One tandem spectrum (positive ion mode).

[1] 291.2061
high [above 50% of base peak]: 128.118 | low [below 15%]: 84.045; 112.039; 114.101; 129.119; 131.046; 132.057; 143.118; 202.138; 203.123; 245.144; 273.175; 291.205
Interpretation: Tentative formulas, best first: C17H27N2O2+, score 0.41. tR 0.5 min.

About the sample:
Instrument: Maxis II q-TOF
Preparation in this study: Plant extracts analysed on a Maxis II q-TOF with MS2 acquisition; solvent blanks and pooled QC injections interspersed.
Run type: pooled QC
Study: Various plant parts
